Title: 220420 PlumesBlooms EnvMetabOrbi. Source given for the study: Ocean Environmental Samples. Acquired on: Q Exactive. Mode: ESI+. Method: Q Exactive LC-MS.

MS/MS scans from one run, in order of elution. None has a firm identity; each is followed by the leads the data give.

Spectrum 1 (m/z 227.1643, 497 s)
strong (>30%): 90.9767 109.0649 [C7H9O+] 137.0963 [C9H13O+ loss of C4H10O2] 209.1538 [C13H21O2+ loss of H2O]
medium (5-30%): 107.0856 [C8H11+] 119.0856 [C9H11+] 121.1011 [C9H13+] 125.0960 [C8H13O+] 133.1013 [C10H13+ loss of C3H10O3] 135.1170 [C10H15+ loss of C3H8O3] 158.9645 163.1484 [C12H19+ loss of CH2O2 + H2O] 173.1327 [C13H17+ loss of 3 H2O] 191.1431 [C13H19O+ loss of 2 H2O]
Call: Ion C13H23O3+, likely [M+H]+ of C13H22O3; structure open. Confidence 0.82.

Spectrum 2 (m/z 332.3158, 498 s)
strong (>30%): 332.3182 [C19H42NO3+ (precursor)]
medium (5-30%): 88.0759 [C4H10NO+] 114.0723 118.0866 [C5H12NO2+] 150.1128 [C6H16NO3+] 154.1233 [C9H16NO+] 155.1259 270.2791 [C17H36NO+ loss of C2H6O2]
weak (<5%): 80.9483 109.0654 [C7H9O+] 109.1015 [C8H13+] 123.0809 137.0965 [C9H13O+] 172.1536
Call: Ion formula probably C19H42NO3+. Confidence 0.51.

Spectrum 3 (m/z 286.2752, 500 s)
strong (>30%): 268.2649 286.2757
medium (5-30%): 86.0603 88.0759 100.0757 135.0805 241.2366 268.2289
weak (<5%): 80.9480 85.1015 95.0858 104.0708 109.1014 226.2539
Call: Ion C17H36NO2+, likely [M+H]+ of C17H35NO2; structure open.

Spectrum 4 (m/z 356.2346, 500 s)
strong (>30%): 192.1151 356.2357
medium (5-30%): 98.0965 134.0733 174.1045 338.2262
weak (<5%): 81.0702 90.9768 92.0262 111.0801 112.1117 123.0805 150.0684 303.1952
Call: Low-mass fragments fit 98.0965 C6H12N+. Formula candidates: C21H30N3O2+ (score 0.17, explains 72%); C19H35NO3P+ (score 0.12, explains 72%).

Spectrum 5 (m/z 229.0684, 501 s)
strong (>30%): 212.0657 [C14H12S+•] 229.0685 [C14H13OS+ (precursor)]
medium (5-30%): 197.0422 [C13H9S+ loss of CH4O] 211.1266
weak (<5%): 80.9479 81.0699 95.0856 109.0647 109.1013 123.1171 176.1520 201.0371
Call: Ion C14H13OS+, likely [M+H]+ of C14H12OS; structure open. Confidence 0.76.
Candidates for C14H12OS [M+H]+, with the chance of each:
- 2,8-dimethyldibenzothiophene 5-oxide, Cc1ccc2c(c1)-c1cc(C)ccc1S2=O: 0.16
- 2-methyl-9H-thioxanthene 10-oxide, Cc1ccc2c(c1)Cc1ccccc1S2=O: 0.05
- 2-methylsulfinyl-9H-fluorene, CS(=O)c1ccc2c(c1)Cc1ccccc1-2: 0.03
- 3,7-dimethyldibenzothiophene 5-oxide, Cc1ccc2c(c1)S(=O)c1cc(C)ccc1-2: 0.03
- none of these: 0.73

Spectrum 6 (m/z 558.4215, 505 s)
strong (>30%): 117.0912 [C6H13O2+] 175.1331 [C9H19O3+]
medium (5-30%): 97.0649 [C6H9O+] 99.0806 [C6H11O+] 101.0961 [C6H13O+] 115.0755 [C6H11O2+] 139.0753 [C8H11O2+] 233.1754 [C12H25O4+] 291.2170 [C15H31O5+]
weak (<5%): 87.0437 [C4H7O2+] 123.0804 135.0585 139.1190 200.2382 [C13H30N+]
Call: Tentatively PPG (9), CC(O)COC(C)COC(C)COC(C)COC(C)COC(C)COC(C)COC(C)COC(C)CO (C27H56O10, [M+NH4]+). Likely class: Organooxygen compounds. Confidence 0.66.
Candidates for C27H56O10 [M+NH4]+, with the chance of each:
- PPG (9), CC(O)COC(C)COC(C)COC(C)COC(C)COC(C)COC(C)COC(C)COC(C)CO: 0.66
- none of these: 0.34

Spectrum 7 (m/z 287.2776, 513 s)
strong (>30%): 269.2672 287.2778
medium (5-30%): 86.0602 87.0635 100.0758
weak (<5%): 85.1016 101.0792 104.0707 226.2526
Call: Ion formula probably C17H36NO2+. What was isolated is the M+1 isotope of that ion.

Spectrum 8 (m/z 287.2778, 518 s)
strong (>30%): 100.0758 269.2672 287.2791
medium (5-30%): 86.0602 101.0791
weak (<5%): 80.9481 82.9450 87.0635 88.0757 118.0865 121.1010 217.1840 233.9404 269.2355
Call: Ion formula probably C17H36NO2+. What was isolated is the M+1 isotope of that ion.

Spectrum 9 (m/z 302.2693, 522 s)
strong (>30%): 102.0551 [C4H8NO2+] 302.2695 [C17H36NO3+ (precursor)]
medium (5-30%): 85.1014 [C6H13+] 88.0759 [C4H10NO+] 116.0708 [C5H10NO2+] 120.0657 [C4H10NO3+]
weak (<5%): 84.0446 106.0865 241.2165 [C15H29O2+ loss of C2H7NO]
Call: Tentatively CCCCCCCCCCCCCNC(C(=O)O)C(C)O or a related isomer (C17H35NO3, [M+H]+). Likely class: Carboxylic acids and derivatives. Confidence 0.61.
Candidates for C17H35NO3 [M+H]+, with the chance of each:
- CCCCCCCCCCCCCNC(C(=O)O)C(C)O: 0.61
- none of these: 0.39

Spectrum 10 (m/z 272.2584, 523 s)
strong (>30%): 272.2591 [C16H34NO2+ (precursor)]
medium (5-30%): 104.0707 [C4H10NO2+]
weak (<5%): 85.1014 [C6H13+] 90.0914 [C4H12NO+] 100.0759 [C5H10NO+] 113.0597 254.2488 [C16H32NO+ loss of H2O]
Call: Likely 2-(Dodecyldimethylammonio)acetate, CCCCCCCCCCCC[N+](C)(C)CC(=O)[O-] or a close isomer (C16H33NO2, [M+H]+). Likely class: Carboxylic acids and derivatives. Confidence 0.76.
Candidates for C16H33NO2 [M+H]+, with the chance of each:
- 2-(Dodecyldimethylammonio)acetate, CCCCCCCCCCCC[N+](C)(C)CC(=O)[O-]: 0.76
- none of these: 0.24

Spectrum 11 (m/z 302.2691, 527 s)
strong (>30%): 102.0551 [C4H8NO2+] 302.2696 [C17H36NO3+ (precursor)]
medium (5-30%): 85.1014 [C6H13+] 88.0759 [C4H10NO+] 116.0708 [C5H10NO2+] 120.0657 [C4H10NO3+]
weak (<5%): 80.9481 84.0445 127.0755 221.1902 226.2526 [C15H32N+ loss of C2H4O3] 242.2482 [C15H32NO+ loss of C2H4O2] 244.2648 284.2591 [C17H34NO2+ loss of H2O]
Call: Tentatively CCCCCCCCCCCCCNC(C(=O)O)C(C)O or a related isomer (C17H35NO3, [M+H]+). Likely class: Carboxylic acids and derivatives. Confidence 0.60.
Candidates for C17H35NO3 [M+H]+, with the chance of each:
- CCCCCCCCCCCCCNC(C(=O)O)C(C)O: 0.60
- none of these: 0.40

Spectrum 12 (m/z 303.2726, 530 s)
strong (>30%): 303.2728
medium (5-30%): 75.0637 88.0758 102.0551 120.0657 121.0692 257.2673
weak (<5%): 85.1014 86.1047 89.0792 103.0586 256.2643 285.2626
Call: Ion C17H36NO3+, likely [M+H]+ of C17H35NO3; structure open. What was isolated is the M+1 isotope of that ion. Confidence 0.81.

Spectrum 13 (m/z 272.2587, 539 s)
strong (>30%): 272.2587 [C16H34NO2+ (precursor)]
medium (5-30%): 85.1014 [C6H13+] 90.0552 [C3H8NO2+] 226.2533 [C15H32N+ loss of CH2O2] 237.1853
weak (<5%): 81.0703 [C6H9+] 90.0912 [C4H12NO+] 95.0859 [C7H11+] 121.1010 [C9H13+] 131.0855 147.1167 [C11H15+] 195.1374 237.1133 254.2504
Call: Ion C16H34NO2+, likely [M+H]+ of C16H33NO2; structure open. Likely class: Carboxylic acids and derivatives. Confidence 0.87.

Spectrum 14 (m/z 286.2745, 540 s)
strong (>30%): 268.2637 [C17H34NO+ loss of H2O]
medium (5-30%): 86.0602 [C4H8NO+] 100.0757 [C5H10NO+] 286.2744 [C17H36NO2+ (precursor)]
weak (<5%): 118.0863
Call: Ion C17H36NO2+, likely [M+H]+ of C17H35NO2; structure open. Confidence 0.89.

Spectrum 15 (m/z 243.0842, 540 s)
strong (>30%): 226.0814 [C15H14S+•] 243.0841 [C15H15OS+ (precursor)]
medium (5-30%): 211.0578 [C14H11S+ loss of CH4O]
weak (<5%): 215.0526
Call: Ion formula probably C15H15OS+. Confidence 0.84.
Candidates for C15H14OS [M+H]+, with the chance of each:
- 2-ethyl-8-methyldibenzothiophene 5-oxide, CCc1ccc2c(c1)-c1cc(C)ccc1S2=O: 0.15
- 9,9-dimethylthioxanthene 10-oxide, CC1(C)c2ccccc2S(=O)c2ccccc21: 0.11
- 3-ethyl-7-methyldibenzothiophene 5-oxide, CCc1ccc2c(c1)S(=O)c1cc(C)ccc1-2: 0.04
- none of these: 0.70

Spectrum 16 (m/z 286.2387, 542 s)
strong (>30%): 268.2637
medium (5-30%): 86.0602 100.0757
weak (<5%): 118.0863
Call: Ion formula probably C16H32NO3+. This scan alone may not settle the call. Much of the strong signal is not assigned to this ion.

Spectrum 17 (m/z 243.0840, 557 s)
strong (>30%): 226.0814 [C15H14S+•] 243.0841 [C15H15OS+ (precursor)]
medium (5-30%): 184.8888 197.0420 [C13H9S+ loss of C2H6O] 211.0574 [C14H11S+ loss of CH4O]
weak (<5%): 81.0702 [C6H9+] 95.0488 95.0857 99.9318 215.0532 215.2203
Call: Ion C15H15OS+, likely [M+H]+ of C15H14OS; structure open. Confidence 0.86.
Candidates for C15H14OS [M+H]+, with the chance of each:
- 9,9-dimethylthioxanthene 10-oxide, CC1(C)c2ccccc2S(=O)c2ccccc21: 0.10
- 2,7-dimethyl-9H-thioxanthene 10-oxide, Cc1ccc2c(c1)Cc1cc(C)ccc1S2=O: 0.07
- 2-ethyl-8-methyldibenzothiophene 5-oxide, CCc1ccc2c(c1)-c1cc(C)ccc1S2=O: 0.04
- 1,2-dimethyl-9H-thioxanthene 10-oxide, Cc1ccc2c(c1C)Cc1ccccc1S2=O: 0.04
- none of these: 0.75

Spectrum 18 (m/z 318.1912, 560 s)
strong (>30%): 106.0864 [C4H12NO2+] 113.0599 [C6H9O2+]
medium (5-30%): 88.0759 [C4H10NO+] 89.0792 107.0899 108.0906
weak (<5%): 81.0702 85.1015 [C6H13+] 86.1048 90.0800 95.0856 [C7H11+] 123.1170 [C9H15+] 151.1122 [C10H15O+] 270.2790
Call: Ion formula probably C15H28NO6+. This ion alone may not settle the call. Confidence 0.77.

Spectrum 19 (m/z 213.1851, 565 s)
strong (>30%): 81.0701 [C6H9+] 95.0857 [C7H11+] 213.1850 [C13H25O2+ (precursor)]
medium (5-30%): 79.0544 [C6H7+] 83.0858 [C6H11+] 88.0758 93.0701 [C7H9+] 99.0806 [C6H11O+] 107.0857 [C8H11+] 109.1014 [C8H13+] 121.1014 135.1170 [C10H15+ loss of C3H10O2] 137.1324 [C10H17+ loss of C3H8O2] 177.1640 [C13H21+ loss of 2 H2O]
Call: Ion C13H25O2+, likely [M+H]+ of C13H24O2; structure open. Confidence 0.89.

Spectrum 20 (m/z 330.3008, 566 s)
strong (>30%): 102.0551 [C4H8NO2+] 330.3010 [C19H40NO3+ (precursor)]
medium (5-30%): 85.1014 [C6H13+] 116.0708 [C5H10NO2+] 120.0657 [C4H10NO3+] 165.0913 285.0946
weak (<5%): 88.0758 95.0858 109.1014 135.1171 268.0919 270.2792 [C17H36NO+ loss of C2H4O2] 295.2264
Call: Likely CCCCCCCCCCCCCCCNC(C(=O)O)C(C)O or a close isomer (C19H39NO3, [M+H]+). Confidence 0.74.
Candidates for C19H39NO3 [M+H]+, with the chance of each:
- CCCCCCCCCCCCCCCNC(C(=O)O)C(C)O: 0.43
- none of these: 0.57

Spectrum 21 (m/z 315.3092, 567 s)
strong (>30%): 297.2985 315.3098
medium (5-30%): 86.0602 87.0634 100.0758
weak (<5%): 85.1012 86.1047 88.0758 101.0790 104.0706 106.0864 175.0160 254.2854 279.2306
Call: Ion formula C19H40NO2+; adduct and structure open. What was isolated is the M+1 isotope of that ion.

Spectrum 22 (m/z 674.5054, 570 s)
strong (>30%): 115.0753 [C6H11O2+] 117.0911 [C6H13O2+] 175.1329 [C9H19O3+]
medium (5-30%): 89.0600 [C4H9O2+] 97.0648 [C6H9O+] 101.0961 [C6H13O+] 133.0858 [C6H13O3+] 233.1747 [C12H25O4+] 270.2755 356.7474 497.4854 520.3503 525.1409 600.3454
Call: Tentatively PPG (11), CC(O)COC(C)COC(C)COC(C)COC(C)COC(C)COC(C)COC(C)COC(C)COC(C)COC(C)CO (C33H68O12, [M+NH4]+). Likely class: Organooxygen compounds. Confidence 0.69.
Candidates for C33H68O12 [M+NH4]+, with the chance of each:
- PPG (11), CC(O)COC(C)COC(C)COC(C)COC(C)COC(C)COC(C)COC(C)COC(C)COC(C)COC(C)CO: 0.69
- none of these: 0.31

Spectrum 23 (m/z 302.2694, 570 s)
strong (>30%): 88.0759 [C4H10NO+] 106.0864 [C4H12NO2+] 241.2163 [C15H29O2+ loss of C2H7NO] 257.0996 302.2733
medium (5-30%): 81.0701 [C6H9+] 85.1013 [C6H13+] 95.0856 [C7H11+] 109.1012 [C8H13+] 121.1011 [C9H13+] 240.0965 253.1802 254.2841 284.2948
Call: Tentatively N,N-bis(2-hydroxyethyl)tridecanamide, CCCCCCCCCCCCC(=O)N(CCO)CCO or a related isomer (C17H35NO3, [M+H]+). Likely class: Fatty Acyls. Confidence 0.51.
Candidates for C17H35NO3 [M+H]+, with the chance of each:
- N,N-bis(2-hydroxyethyl)tridecanamide, CCCCCCCCCCCCC(=O)N(CCO)CCO: 0.42
- none of these: 0.58

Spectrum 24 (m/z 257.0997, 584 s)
strong (>30%): 240.0970 [C16H16S+•] 257.0993 [C16H17OS+ (precursor)]
medium (5-30%): 120.9868 197.0420 [C13H9S+ loss of C3H8O] 198.0495 211.0579 [C14H11S+ loss of C2H6O] 225.0737 [C15H13S+ loss of CH4O]
weak (<5%): 80.9481 91.8926 95.0856 [C7H11+] 177.2097 190.9682 213.1424 240.1210
Call: Ion C16H17OS+, likely [M+H]+ of C16H16OS; structure open. Confidence 0.85.
Candidates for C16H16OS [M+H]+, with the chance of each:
- 3-ethyl-8-methyl-6H-benzo[c]thiochromene 5-oxide, CCc1ccc2c(c1)S(=O)Cc1cc(C)ccc1-2: 0.04
- 2,9,9-trimethylthioxanthene 10-oxide, Cc1ccc2c(c1)C(C)(C)c1ccccc1S2=O: 0.03
- CCc1ccc2c(c1)S(=O)c1cc(CC)ccc1-2 (in silico): 0.03
- none of these: 0.90

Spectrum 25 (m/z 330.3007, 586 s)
strong (>30%): 116.0708 [C5H10NO2+] 330.3008 [C19H40NO3+ (precursor)]
medium (5-30%): 95.0858 [C7H11+] 102.0550 [C4H8NO2+] 109.1012 [C8H13+] 120.0659 [C4H10NO3+] 125.0961 [C8H13O+] 277.2164 295.2270
weak (<5%): 88.0757 [C4H10NO+] 107.0854 [C8H11+] 111.0803 [C7H11O+] 123.1169 [C9H15+] 141.0912 [C8H13O2+]
Call: Likely CCCCCCCCCCCCCCCNC(C(=O)O)C(C)O or a close isomer (C19H39NO3, [M+H]+). Confidence 0.74.
Candidates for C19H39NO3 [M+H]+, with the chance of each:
- CCCCCCCCCCCCCCCNC(C(=O)O)C(C)O: 0.50
- none of these: 0.50

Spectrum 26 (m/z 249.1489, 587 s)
strong (>30%): 85.0650 [C5H9O+ (piece *C1(OC)CCC1)] 149.0599 [C9H9O2+ (piece *C(=O)c1ccc(OCC)cc1)] 249.1489 [C15H21O3+ (precursor)]
medium (5-30%): 107.0858 [C8H11+] 121.0283 [C7H5O2+] 123.0803 135.0806 [C9H11O+] 137.0966 [C9H13O+] 161.0969 [C11H13O+ loss of C4H8O2] 175.1120 [C12H15O+ loss of C3H6O2] 189.0738 189.1278 [C13H17O+ loss of C2H4O2] 217.1223 [C14H17O2+ loss of CH4O] 232.1289
Call: [M+H]+ of C15H20O3, probably 1-(4-ethoxyphenyl)-2-(1-methoxycyclobutyl)ethanone, CCOc1ccc(C(=O)CC2(OC)CCC2)cc1. Confidence 0.71.
Candidates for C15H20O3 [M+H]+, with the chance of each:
- 1-(4-ethoxyphenyl)-2-(1-methoxycyclobutyl)ethanone, CCOc1ccc(C(=O)CC2(OC)CCC2)cc1: 0.71
- none of these: 0.29

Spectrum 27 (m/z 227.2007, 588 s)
strong (>30%): 90.9768 95.0857 [C7H11+] 109.1014 [C8H13+] 191.1796 [C14H23+ loss of 2 H2O]
medium (5-30%): 81.0701 [C6H9+] 83.0858 [C6H11+] 93.0701 [C7H9+] 107.0856 [C8H11+] 121.1013 [C9H13+] 123.1171 [C9H15+] 135.1168 149.1326 [C11H17+ loss of C3H10O2] 151.1483 [C11H19+ loss of C3H8O2] 227.2005 [C14H27O2+ (precursor)]
Call: Ion C14H27O2+, likely [M+H]+ of C14H26O2; structure open. Confidence 0.98.

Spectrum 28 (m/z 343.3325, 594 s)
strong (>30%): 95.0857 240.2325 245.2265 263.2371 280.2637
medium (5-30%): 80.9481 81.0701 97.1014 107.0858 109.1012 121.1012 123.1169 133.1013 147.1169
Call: Low-mass fragments fit 133.1013 C10H13+, 123.1169 C9H15+, 121.1012 C9H13+, 109.1012 C8H13+, 107.0858 C8H11+, 97.1014 C7H13+, 95.0857 C7H11+, 81.0701 C6H9+. Formula candidates: C20H43N2O2+ (score 0.31, explains 76%).

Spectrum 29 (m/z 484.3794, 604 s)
strong (>30%): 484.3791 [C31H50NO3+ (precursor)]
medium (5-30%): 89.0599 98.0966 [C6H12N+] 116.1072 [C6H14NO+] 156.1386 [C9H18NO+] 320.2589 [C20H34NO2+]
weak (<5%): 107.0854 [C8H11+] 123.0807 123.1168 [C9H15+] 133.0861 205.1590 [C14H21O+] 262.2167 [C17H28NO+] 270.2802 [C17H36NO+] 466.3694 [C31H48NO2+ loss of H2O]
Call: Ion C31H50NO3+, likely [M+H]+ of C31H49NO3; structure open. Confidence 0.86.
